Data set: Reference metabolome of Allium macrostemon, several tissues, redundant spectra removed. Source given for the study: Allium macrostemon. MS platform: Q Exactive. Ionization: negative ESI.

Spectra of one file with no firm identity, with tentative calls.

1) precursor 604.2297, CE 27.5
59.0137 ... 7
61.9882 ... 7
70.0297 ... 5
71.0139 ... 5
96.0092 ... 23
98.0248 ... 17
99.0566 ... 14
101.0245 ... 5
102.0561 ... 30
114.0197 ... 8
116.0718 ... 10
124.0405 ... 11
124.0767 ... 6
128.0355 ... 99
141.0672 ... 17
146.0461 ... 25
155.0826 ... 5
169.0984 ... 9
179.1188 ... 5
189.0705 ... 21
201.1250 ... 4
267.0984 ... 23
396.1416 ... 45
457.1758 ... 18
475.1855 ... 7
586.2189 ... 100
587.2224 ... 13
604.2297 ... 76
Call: Formula candidates: C32H34N3O9-, score 0.63. The first would be C32H35N3O9 as [M-H]-. Assuming C32H34N3O9-: assigned ions: 586.2189 C32H32N3O8-, 128.0355 C5H6NO3-. Neutral losses: H2O to 586.2189.

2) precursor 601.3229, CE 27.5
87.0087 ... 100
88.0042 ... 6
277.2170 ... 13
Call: Fragment formulas: 277.2170 C18H29O2-, 87.0087 C3H3O3-. Likely formula C30H50O12 ([M-H]-, ion C30H49O12-).
Structure candidates for C30H50O12 [M-H]-, most likely first: CCC=CCC=CCC=CCCCCCCCC(=O)OCC1OC(OC2(CO)OC(CO)C(O)C2O)C(O)C(O)C1O 0.18; CCC=CCC=CCC=CCCCCCCCC(=O)OCC1(OC2OC(CO)C(O)C(O)C2O)OC(CO)C(O)C1O 0.10; CCC=CCC=CCC=CCCCCCCCC(=O)OCC1OC(CO)(OC2OC(CO)C(O)C(O)C2O)C(O)C1O 0.06; something else 0.66

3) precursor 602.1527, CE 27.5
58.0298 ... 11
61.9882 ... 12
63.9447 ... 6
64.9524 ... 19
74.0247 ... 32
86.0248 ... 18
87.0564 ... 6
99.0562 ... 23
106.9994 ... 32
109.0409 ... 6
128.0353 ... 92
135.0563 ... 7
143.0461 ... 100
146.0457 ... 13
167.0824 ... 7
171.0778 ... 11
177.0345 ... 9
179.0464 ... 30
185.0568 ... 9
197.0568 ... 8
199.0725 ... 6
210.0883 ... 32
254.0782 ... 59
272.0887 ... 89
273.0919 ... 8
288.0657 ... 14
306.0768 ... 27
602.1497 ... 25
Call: Small ions: 143.0461 C5H7N2O3-, 128.0353 C5H6NO3-, 74.0247 C2H4NO2-.

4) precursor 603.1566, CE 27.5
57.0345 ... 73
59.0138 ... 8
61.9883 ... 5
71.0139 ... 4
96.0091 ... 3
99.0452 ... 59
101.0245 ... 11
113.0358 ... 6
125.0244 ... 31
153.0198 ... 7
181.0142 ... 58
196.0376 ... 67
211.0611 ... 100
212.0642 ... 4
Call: Formula candidates: C38H23N2O6-, score 0.41. Small ions: 125.0244 C6H5O3-, 99.0452 C5H7O2-, 57.0345 C3H5O-.

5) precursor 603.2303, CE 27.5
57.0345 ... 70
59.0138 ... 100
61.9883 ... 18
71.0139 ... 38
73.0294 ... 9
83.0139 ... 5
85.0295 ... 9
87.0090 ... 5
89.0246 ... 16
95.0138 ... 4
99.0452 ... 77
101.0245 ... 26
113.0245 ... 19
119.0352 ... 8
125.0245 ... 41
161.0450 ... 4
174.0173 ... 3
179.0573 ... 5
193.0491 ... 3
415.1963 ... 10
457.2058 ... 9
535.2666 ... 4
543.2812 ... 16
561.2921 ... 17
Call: Best ion formula, uncertain: C27H39O15-.

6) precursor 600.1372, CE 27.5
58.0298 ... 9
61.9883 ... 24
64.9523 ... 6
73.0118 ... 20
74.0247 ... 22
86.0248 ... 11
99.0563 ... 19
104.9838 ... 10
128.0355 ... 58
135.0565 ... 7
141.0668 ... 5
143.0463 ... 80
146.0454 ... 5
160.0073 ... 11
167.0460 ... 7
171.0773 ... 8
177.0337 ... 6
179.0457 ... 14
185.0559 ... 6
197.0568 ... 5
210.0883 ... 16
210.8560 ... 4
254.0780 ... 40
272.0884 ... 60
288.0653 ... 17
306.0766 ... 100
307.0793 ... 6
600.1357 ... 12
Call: Small ions: 143.0463 C5H7N2O3-, 128.0355 C5H6NO3-, 74.0247 C2H4NO2-.

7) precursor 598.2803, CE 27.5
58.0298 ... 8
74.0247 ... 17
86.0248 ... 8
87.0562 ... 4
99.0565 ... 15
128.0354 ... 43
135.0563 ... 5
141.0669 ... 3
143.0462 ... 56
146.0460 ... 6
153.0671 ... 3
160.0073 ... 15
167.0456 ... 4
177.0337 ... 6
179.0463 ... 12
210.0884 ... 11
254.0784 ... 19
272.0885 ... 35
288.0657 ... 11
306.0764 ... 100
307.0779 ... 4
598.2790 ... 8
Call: Likely formula C28H45N3O9S ([M-H]-, ion C28H44N3O9S-). Likely class: Carboxylic acids and derivatives.

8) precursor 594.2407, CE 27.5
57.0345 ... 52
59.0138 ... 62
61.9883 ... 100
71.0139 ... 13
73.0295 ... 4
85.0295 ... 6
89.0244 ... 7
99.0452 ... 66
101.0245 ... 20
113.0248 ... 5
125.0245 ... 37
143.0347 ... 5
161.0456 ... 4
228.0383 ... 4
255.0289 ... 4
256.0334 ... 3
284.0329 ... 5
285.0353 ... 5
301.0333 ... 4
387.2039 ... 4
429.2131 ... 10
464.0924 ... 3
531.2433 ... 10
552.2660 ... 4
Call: Small ions: 99.0452 C5H7O2-, 59.0138 C2H3O2-, 57.0345 C3H5O-.

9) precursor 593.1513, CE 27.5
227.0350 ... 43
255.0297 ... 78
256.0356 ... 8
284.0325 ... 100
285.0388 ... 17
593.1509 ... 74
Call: Tentatively kaempferol-3-O-rutinoside, CC1OC(OCC2OC(Oc3c(-c4ccc(O)cc4)oc4cc(O)cc(O)c4c3=O)C(O)C(O)C2O)C(O)C(O)C1O or a related isomer (C27H30O15, [M-H]-). Likely class: Flavonoids.
Structure candidates for C27H30O15 [M-H]-, most likely first: kaempferol-3-O-rutinoside, CC1OC(OCC2OC(Oc3c(-c4ccc(O)cc4)oc4cc(O)cc(O)c4c3=O)C(O)C(O)C2O)C(O)C(O)C1O 0.66; Kaempferol-3-O-glucoside-3''-rhamnoside, CC1OC(OC2C(O)C(CO)OC(Oc3c(-c4ccc(O)cc4)oc4cc(O)cc(O)c4c3=O)C2O)C(O)C(O)C1O 0.03; Kaempferol-7-O-neohesperidoside, CC1OC(OC2C(Oc3c(-c4ccc(O)cc4)oc4cc(O)cc(O)c4c3=O)OC(CO)C(O)C2O)C(O)C(O)C1O 0.03; something else 0.28

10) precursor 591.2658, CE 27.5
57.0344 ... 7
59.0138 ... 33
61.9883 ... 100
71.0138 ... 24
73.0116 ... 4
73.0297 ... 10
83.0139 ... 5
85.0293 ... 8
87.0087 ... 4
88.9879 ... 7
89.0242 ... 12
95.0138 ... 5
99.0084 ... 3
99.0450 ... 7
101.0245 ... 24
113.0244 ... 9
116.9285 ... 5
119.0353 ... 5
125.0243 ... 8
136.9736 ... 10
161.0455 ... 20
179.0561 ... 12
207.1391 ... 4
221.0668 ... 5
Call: Best ion formula, uncertain: C27H43O14-.

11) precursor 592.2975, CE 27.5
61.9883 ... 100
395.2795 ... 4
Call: Formula candidates: C28H50NO8S2-, score 0.46.

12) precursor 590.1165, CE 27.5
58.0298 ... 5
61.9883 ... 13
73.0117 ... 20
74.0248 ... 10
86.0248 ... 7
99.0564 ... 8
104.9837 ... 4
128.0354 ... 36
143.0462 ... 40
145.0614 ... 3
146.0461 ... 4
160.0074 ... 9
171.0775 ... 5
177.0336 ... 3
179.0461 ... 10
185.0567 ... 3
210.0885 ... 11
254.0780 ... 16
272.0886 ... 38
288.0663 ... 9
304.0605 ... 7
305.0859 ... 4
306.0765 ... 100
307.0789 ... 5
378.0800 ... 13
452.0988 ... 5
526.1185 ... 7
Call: Small ions: 143.0462 C5H7N2O3-, 128.0354 C5H6NO3-, 74.0248 C2H4NO2-.

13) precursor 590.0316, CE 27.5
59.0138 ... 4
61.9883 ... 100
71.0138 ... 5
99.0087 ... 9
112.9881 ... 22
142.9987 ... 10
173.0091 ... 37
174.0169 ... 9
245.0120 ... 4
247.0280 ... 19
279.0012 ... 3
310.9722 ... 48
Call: Small ions: 142.9987 C5H3O5-, 99.0087 C4H3O3-.

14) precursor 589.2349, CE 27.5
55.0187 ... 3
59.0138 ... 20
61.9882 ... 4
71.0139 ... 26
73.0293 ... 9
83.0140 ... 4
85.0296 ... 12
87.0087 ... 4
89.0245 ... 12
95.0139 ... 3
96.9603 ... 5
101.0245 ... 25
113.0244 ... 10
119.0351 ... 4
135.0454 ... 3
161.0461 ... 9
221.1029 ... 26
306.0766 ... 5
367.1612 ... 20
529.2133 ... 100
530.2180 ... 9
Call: Fragments: 529.2133 C21H37O15-, 221.1029 C9H17O6-, 71.0139 C3H3O2-. Likely formula C21H38O15 ([M+CH3COO]-, ion C23H41O17-).

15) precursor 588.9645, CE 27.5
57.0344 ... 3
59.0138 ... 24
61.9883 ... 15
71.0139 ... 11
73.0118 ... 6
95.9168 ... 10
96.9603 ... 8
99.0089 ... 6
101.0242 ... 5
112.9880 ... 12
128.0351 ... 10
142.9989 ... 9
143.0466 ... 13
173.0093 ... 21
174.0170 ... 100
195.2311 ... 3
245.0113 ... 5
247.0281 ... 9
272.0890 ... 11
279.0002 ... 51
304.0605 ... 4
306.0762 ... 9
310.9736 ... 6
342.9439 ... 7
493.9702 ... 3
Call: Small ions: 173.0093 C6H5O6-, 143.0466 C5H7N2O3-, 59.0138 C2H3O2-.
